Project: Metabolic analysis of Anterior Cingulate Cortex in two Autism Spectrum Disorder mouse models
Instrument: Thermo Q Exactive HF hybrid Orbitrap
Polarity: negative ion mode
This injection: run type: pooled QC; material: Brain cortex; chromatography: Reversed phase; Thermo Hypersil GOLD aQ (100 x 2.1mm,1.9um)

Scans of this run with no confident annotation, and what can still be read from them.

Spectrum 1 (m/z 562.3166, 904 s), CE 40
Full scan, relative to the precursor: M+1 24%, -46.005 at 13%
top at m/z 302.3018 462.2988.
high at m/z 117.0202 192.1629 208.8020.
Tentative composition C27H49NO9P-. Another ion of the same compound would help confirm this.

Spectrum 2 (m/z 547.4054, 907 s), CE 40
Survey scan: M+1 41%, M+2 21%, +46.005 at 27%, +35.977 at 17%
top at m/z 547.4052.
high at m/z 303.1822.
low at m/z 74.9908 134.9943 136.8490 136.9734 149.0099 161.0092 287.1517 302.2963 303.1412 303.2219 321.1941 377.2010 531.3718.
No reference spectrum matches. Formula candidates: C30H59O6S- 0.49.

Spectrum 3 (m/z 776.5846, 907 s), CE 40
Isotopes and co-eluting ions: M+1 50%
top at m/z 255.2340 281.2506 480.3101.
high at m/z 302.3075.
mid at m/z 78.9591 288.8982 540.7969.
Ion C42H83NO9P-, likely [M+HCOO]- of C41H82NO7P; structure open. Likely class: Glycerophospholipids.
Fragment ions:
- 78.9591 O3P-
- 255.2340 C16H31O2-
- 302.3075 C18H40NO2-
- 480.3101 C23H47NO7P-

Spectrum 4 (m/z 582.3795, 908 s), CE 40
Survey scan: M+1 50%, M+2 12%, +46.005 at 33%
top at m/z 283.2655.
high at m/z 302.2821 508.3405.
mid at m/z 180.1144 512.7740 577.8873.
A weak lead: LPC 18:0, C26H54NO7P, [M+CH3COO]-. This scan alone may not settle the call.
Fragment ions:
- 283.2655 C18H35O2-
- 508.3405 C25H51NO7P- (C3H6O2 lost)

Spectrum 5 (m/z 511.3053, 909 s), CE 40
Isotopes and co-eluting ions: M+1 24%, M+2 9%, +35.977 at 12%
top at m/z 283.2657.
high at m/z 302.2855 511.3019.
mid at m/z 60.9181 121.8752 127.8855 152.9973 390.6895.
A weak lead: LPG 18:0, C24H49O9P, [M-H]-.

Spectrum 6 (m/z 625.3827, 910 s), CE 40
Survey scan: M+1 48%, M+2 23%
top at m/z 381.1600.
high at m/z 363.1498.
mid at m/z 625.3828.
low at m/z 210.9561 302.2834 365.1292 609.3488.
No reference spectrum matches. Formula candidates: C31H61O8S2- 0.87. If right, neutral C31H62O8S2, [M-H]-. Under C31H61O8S2-: main product ions: 381.1600 C16H29O8S-, 365.1292 C15H25O8S-, 363.1498 C16H27O7S-, 210.9561 C4H3O8S-.

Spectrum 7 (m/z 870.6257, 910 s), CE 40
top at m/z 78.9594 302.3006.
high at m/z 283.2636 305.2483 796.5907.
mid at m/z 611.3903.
Ion C48H89NO10P-, likely [M+CH3COO]- of C46H86NO8P; structure open. The spectrum may be mixed.

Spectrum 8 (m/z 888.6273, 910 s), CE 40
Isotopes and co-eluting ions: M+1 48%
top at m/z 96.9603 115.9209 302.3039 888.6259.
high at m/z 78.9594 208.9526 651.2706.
Composition C48H90NO11S-; not identified further. This scan alone may not settle the call.
